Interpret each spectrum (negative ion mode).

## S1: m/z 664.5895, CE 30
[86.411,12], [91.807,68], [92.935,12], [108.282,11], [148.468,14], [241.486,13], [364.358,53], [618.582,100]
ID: Tentative composition C41H78NO5-. Elutes at 21.9 min.
Peak formulas, by exact mass: 618.582 C40H76NO3- (CH2O2 lost); 364.358 C24H46NO-

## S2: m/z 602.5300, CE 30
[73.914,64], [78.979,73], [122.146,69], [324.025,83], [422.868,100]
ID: Reads as inorganic or metal-containing ion. Elutes at 21.1 min.

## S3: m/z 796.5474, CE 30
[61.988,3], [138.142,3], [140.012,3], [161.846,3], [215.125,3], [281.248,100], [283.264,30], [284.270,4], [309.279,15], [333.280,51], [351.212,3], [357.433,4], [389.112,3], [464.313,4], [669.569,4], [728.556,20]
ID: Tentative composition C42H80NNaO9P-. Another ion of the same compound would help confirm this. Elutes at 20.7 min.
Peak formulas, by exact mass: 333.280 C22H37O2-; 309.279 C20H37O2-; 283.264 C18H35O2-; 281.248 C18H33O2-

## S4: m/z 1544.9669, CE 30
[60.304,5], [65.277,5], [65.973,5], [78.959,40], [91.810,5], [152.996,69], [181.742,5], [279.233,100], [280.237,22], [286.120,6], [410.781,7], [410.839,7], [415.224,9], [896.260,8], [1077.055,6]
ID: Tentative composition C89H141O17P2-. Class: Glycerophospholipids. What was isolated is the M+1 isotope of that ion. Elutes at 22.4 min.

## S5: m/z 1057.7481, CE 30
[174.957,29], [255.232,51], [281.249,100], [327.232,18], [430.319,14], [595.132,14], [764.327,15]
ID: Tentative composition C60H107NaO11P-. Another ion of the same compound would help confirm this. Elutes at 21.8 min.
Peak formulas, by exact mass: 281.249 C18H33O2-; 255.232 C16H31O2-

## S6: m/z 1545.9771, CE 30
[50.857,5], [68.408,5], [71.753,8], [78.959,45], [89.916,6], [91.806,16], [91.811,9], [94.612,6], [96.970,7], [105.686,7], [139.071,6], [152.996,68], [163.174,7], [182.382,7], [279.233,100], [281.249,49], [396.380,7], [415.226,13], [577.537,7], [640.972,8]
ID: Tentative composition C89H141O17P2-. What was isolated is the M+2 isotope of that ion. Elutes at 22.6 min.

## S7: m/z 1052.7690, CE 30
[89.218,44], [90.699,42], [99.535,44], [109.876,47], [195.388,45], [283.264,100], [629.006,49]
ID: Tentative composition C63H107NO9P-. Much of the strong signal is not assigned to this ion. Elutes at 21.8 min.

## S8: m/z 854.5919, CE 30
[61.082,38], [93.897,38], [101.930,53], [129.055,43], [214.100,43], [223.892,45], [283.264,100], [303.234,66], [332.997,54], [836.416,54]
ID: Likely the lipid PC 38:4 (C46H84NO8P, [M+HCOO]-). Elutes at 20.9 min.

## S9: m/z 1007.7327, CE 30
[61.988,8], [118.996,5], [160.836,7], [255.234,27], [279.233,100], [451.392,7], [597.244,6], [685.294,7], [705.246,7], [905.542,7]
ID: Tentative composition C58H104O11P-. Elutes at 21.8 min.
Ranked candidates for C58H105O11P [M-H]-: 0.11 CCCCCC=CCC=CCCCCCCCC(=O)OCC(COP(=O)(O)OCC(CO)OC(=O)CCCCCCCCCCCCCCC)OC(=O)CCCCCCCC=CCC=CCCCCC; 0.07 CCCCCC=CCC=CCCCCCCCC(=O)OC(CO)COP(=O)(O)OCC(COC(=O)CCCCCCCCCCCCCCC)OC(=O)CCCCCCCC=CCC=CCCCCC; 0.03 CCCCC=CCCCCCCCC(=O)OCC(COP(=O)(O)OCC(CO)OC(=O)CCCCCCCC=CCC=CCCCCC)OC(=O)CCCCCCCCCC=CCCCCCCCC; 0.79 none of these
Peak formulas, by exact mass: 451.392 C25H56O4P-; 279.233 C18H31O2-; 255.234 C16H31O2-

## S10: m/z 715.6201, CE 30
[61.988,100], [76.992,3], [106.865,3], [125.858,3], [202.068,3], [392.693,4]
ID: Ranked ion formulas (unconfirmed): C41H83N2O7- (52% of fragment height). Elutes at 22.2 min.

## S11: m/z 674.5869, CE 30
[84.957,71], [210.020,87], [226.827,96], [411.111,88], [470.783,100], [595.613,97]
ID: Reads as inorganic or metal-containing ion. Elutes at 21.9 min.

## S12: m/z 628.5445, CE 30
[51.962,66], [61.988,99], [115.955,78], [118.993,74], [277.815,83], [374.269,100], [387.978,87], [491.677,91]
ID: Reads as inorganic or metal-containing ion. Elutes at 21.9 min.

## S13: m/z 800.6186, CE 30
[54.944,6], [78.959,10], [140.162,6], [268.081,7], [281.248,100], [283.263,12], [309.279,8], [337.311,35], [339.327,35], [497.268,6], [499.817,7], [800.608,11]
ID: Likely the lipid PE 40:1 (C45H88NO8P, [M-H]-). Elutes at 21.9 min.
Peak formulas, by exact mass: 339.327 C22H43O2-; 337.311 C22H41O2-; 309.279 C20H37O2-; 283.263 C18H35O2-; 281.248 C18H33O2-; 78.959 O3P-

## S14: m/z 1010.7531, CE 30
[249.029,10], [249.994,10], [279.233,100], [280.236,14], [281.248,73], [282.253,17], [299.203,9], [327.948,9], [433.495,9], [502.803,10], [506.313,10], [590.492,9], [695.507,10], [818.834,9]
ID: Ion C58H106O11P-, likely [M-H]- of C58H107O11P; structure open. Class: Glycerophospholipids. What was isolated is the M+1 isotope of that ion. Elutes at 22.0 min.

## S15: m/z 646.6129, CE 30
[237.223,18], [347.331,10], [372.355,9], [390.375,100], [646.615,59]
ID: Likely the lipid Cer 42:2;O2 (C42H81NO3, [M-H]-). This scan alone may not settle the call. Elutes at 22.2 min.
Peak formulas, by exact mass: 646.615 C42H80NO3- (precursor); 390.375 C26H48NO-; 237.223 C16H29O-

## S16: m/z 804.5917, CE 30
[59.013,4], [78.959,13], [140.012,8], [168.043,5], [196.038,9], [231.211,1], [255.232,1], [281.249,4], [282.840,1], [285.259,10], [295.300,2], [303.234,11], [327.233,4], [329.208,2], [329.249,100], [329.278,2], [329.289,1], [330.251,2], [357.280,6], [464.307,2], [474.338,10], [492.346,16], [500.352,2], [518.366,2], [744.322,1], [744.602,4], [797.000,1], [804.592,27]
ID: Tentatively the lipid PE O-42:6 (C47H84NO7P, [M-H]-). Elutes at 20.8 min.
Peak formulas, by exact mass: 804.592 C47H83NO7P- (precursor); 492.346 C25H51NO6P-; 357.280 C24H37O2-; 329.249 C22H33O2-; 327.233 C22H31O2-; 303.234 C20H31O2-; 285.259 C21H33-; 196.038 C5H11NO5P-; 168.043 C4H11NO4P-; 140.012 C2H7NO4P-; 78.959 O3P-

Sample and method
Mass spectrometer: Thermo Q Exactive Orbitrap
Method: negative mode
Run type: pooled QC
Sample: material: Heart; sample source: Heart; genotype: WT
Dataset: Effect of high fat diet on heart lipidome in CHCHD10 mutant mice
